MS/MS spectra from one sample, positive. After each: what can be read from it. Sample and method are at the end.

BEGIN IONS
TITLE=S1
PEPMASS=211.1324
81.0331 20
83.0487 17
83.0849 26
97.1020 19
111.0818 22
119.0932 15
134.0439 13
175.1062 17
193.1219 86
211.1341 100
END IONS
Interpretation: Neutral losses: H2O to 193.1219. Ranked ion formulas (unconfirmed): C12H19O3+ 0.88. Assuming C12H19O3+: assigned ions: 193.1219 C12H17O2+, 83.0849 C6H11+, 83.0487 C5H7O+, 81.0331 C5H5O+. Retention time: 4.2 min.

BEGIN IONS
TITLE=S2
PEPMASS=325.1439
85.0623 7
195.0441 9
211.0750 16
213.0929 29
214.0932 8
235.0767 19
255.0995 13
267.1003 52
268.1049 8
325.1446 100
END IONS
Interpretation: Unassigned. Retention time: 4.4 min.

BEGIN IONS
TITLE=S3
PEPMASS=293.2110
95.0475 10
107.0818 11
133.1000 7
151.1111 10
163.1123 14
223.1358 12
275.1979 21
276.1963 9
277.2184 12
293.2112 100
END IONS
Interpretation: The ion is C18H29O3+. Retention time: 4.2 min.

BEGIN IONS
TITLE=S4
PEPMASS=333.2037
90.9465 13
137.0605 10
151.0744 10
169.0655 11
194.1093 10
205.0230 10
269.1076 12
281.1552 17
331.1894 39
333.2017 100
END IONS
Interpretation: Best ion formula, uncertain: C18H30NaO4+. This ion alone may not settle the call. Retention time: 4.4 min.

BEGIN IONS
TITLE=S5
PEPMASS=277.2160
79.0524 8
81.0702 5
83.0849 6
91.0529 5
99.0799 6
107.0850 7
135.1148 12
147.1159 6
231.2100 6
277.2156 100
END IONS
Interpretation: The ion is C18H29O2+. Retention time: 4.0 min.

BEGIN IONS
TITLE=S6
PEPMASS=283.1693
107.0484 100 C7H7O+ (loss of C12H16O)
108.0524 9
133.0638 6 C9H9O+ (loss of C10H14O)
147.0801 11 C10H11O+ (loss of C9H12O)
189.1282 24
190.1301 2
283.1691 35 precursor
END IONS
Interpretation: The ion is C19H23O2+. This scan alone may not settle the call. Retention time: 4.2 min.

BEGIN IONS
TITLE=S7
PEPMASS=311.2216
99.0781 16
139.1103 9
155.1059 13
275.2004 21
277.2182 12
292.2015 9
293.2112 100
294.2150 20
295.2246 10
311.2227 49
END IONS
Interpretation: Likely formula C18H30O4 ([M+H]+, ion C18H31O4+). Retention time: 4.2 min.

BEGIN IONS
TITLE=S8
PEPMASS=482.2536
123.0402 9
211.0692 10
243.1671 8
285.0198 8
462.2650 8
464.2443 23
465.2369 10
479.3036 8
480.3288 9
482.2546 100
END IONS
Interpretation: Not annotated. Retention time: 4.1 min.

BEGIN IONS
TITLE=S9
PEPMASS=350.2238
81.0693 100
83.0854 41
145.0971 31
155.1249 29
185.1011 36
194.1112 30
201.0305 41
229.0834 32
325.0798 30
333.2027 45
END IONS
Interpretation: Low-mass fragments fit 83.0854 C6H11+, 81.0693 C6H9+. Retention time: 4.4 min.

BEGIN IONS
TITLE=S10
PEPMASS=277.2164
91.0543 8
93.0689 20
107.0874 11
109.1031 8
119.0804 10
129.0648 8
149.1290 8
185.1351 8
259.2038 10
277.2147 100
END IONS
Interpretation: The ion is C18H29O2+. Retention time: 4.0 min.

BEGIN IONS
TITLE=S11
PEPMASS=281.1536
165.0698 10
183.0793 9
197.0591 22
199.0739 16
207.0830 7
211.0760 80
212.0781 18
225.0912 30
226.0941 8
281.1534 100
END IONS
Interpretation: The ion is C19H21O2+. This scan alone may not settle the call. Retention time: 4.4 min.

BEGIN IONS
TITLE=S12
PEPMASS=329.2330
99.0795 22 C6H11O+
139.1116 21 C9H15O+ (loss of C9H18O4)
155.1054 33 C9H15O2+ (loss of C9H18O3)
157.1215 68 C9H17O2+ (loss of C9H16O3)
211.1335 23
275.2015 14
293.2103 100 C18H29O3+ (loss of 2 H2O)
294.2150 18
311.2211 58 C18H31O4+ (loss of H2O)
312.2296 15
END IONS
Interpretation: Likely formula C18H32O5 ([M+H]+, ion C18H33O5+). Retention time: 4.3 min.

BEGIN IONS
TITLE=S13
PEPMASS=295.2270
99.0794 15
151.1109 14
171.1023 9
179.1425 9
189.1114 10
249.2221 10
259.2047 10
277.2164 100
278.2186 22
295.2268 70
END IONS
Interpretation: Likely formula C18H30O3 ([M+H]+, ion C18H31O3+). Retention time: 4.0 min.

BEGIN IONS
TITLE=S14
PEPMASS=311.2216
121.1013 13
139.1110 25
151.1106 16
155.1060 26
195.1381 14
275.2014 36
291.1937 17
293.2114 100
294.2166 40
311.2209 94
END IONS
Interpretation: Likely formula C18H30O4 ([M+H]+, ion C18H31O4+). Retention time: 4.3 min.

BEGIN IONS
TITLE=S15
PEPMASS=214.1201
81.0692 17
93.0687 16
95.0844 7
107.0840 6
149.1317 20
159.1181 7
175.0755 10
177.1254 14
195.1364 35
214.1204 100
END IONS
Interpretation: The ion is C12H17NNaO+. This ion alone may not settle the call. Retention time: 4.0 min.

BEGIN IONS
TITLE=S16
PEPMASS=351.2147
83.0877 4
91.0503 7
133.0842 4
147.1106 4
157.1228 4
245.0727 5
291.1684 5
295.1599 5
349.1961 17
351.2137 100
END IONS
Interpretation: Best ion formula, uncertain: C20H31O5+. This scan alone may not settle the call. Retention time: 4.3 min.

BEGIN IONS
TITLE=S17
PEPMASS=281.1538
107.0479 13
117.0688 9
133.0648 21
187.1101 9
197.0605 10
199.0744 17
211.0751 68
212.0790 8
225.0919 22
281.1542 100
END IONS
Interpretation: Low-mass fragments fit 117.0688 C9H9+. Retention time: 4.4 min.

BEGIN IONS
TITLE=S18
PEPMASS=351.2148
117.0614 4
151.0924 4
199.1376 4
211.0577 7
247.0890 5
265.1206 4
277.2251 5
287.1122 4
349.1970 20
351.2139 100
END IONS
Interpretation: Best ion formula, uncertain: C20H31O5+. This scan alone may not settle the call. Retention time: 4.1 min.

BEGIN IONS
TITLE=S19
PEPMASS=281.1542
167.1138 6
183.0789 5 C13H11O+ (loss of C6H10O)
197.0572 17
199.0744 9 C13H11O2+ (loss of C6H10)
207.0779 6
211.0751 59 C14H11O2+ (loss of C5H10)
225.0909 21 C15H13O2+ (loss of C4H8)
239.1069 5
240.1072 5
281.1521 100 precursor
END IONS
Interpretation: Likely formula C19H20O2 ([M+H]+, ion C19H21O2+). This scan alone may not settle the call. Retention time: 4.3 min.
Possible structures (probability): Oc1ccc2cc1Oc1ccc(cc1)CCCC=CCC2 as [M+H]+ 41% | Acerogenin B, Oc1ccc2cc1Oc1ccc(cc1)CCCCC(O)CC2 as [M+H-H2O]+ 3% | not listed 56%

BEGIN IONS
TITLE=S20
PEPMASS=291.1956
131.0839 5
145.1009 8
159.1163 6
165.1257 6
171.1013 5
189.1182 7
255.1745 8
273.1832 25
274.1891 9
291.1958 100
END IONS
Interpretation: The ion is C18H27O3+. Retention time: 4.4 min.

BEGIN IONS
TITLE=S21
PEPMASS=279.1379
107.0485 9 C7H7O+ (loss of C12H12O)
117.0699 6 C9H9+ (loss of C10H10O2)
131.0487 21 C9H7O+ (loss of C10H12O)
132.0555 27 C9H8O+•
133.0619 7
211.0729 6
225.0877 5
237.0910 19
277.2164 5
279.1380 100 precursor
END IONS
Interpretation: Best ion formula, uncertain: C19H19O2+. This scan alone may not settle the call. Retention time: 4.4 min.

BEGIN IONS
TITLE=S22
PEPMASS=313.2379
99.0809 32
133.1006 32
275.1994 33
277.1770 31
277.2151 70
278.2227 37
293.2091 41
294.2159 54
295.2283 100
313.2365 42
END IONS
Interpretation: Best ion formula, uncertain: C18H33O4+. Retention time: 4.4 min.

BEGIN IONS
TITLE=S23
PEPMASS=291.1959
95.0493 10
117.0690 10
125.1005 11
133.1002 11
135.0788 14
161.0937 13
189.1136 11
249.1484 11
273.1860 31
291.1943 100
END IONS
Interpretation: The ion is C18H27O3+. This scan alone may not settle the call. Retention time: 4.4 min.

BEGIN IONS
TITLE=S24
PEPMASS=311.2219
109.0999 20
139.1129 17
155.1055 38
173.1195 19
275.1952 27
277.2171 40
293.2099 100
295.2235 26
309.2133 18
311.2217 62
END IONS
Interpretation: The ion is C18H31O4+. Retention time: 4.3 min.

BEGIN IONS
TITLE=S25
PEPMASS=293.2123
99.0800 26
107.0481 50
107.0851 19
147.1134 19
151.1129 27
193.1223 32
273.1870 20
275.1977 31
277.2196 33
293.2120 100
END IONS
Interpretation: Low-mass fragments fit 107.0851 C8H11+, 99.0800 C6H11O+. Retention time: 4.3 min.

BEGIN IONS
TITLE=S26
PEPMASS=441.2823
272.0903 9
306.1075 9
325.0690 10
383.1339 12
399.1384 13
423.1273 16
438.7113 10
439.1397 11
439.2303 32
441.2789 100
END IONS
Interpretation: No annotation. Retention time: 4.1 min.

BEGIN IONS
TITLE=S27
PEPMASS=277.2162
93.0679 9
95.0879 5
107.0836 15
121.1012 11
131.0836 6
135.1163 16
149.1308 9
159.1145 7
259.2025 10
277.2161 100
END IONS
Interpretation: The ion is C18H29O2+. Retention time: 4.3 min.

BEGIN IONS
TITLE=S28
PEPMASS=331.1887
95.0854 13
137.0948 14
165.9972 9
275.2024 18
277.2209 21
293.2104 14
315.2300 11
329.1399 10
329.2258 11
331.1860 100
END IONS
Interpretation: Best ion formula, uncertain: C18H28NaO4+. This ion alone may not settle the call. Retention time: 4.5 min.

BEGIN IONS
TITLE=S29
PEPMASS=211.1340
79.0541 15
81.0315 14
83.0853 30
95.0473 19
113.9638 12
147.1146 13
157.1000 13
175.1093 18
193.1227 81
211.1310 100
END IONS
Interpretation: Neutral losses: H2O to 193.1227. Low-mass fragments fit 157.1000 C12H13+, 83.0853 C6H11+, 79.0541 C6H7+. Retention time: 4.3 min.

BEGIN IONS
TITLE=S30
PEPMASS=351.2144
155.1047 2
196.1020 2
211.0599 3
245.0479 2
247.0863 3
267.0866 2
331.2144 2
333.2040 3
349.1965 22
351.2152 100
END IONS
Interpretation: Not annotated. Retention time: 4.2 min.

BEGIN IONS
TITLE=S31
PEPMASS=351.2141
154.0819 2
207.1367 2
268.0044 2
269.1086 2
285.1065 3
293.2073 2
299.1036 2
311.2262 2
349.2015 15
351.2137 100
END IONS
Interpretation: Best ion formula, uncertain: C18H32NaO5+. This scan alone may not settle the call. Retention time: 4.2 min.

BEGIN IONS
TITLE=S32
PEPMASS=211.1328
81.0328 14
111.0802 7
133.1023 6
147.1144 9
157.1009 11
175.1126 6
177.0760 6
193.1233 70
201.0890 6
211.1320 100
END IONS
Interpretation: The ion is C12H19O3+. Retention time: 4.2 min.

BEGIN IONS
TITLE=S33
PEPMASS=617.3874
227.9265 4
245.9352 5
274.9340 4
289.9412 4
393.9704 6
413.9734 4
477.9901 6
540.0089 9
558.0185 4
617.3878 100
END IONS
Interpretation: Best ion formula, uncertain: C30H58NaO11+. This scan alone may not settle the call. Retention time: 4.3 min.

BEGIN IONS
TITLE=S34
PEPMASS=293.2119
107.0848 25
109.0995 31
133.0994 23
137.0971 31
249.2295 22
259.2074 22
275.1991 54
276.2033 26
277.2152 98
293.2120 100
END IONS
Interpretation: Neutral losses: H2O to 275.1991. Low-mass fragments fit 107.0848 C8H11+. Retention time: 4.1 min.
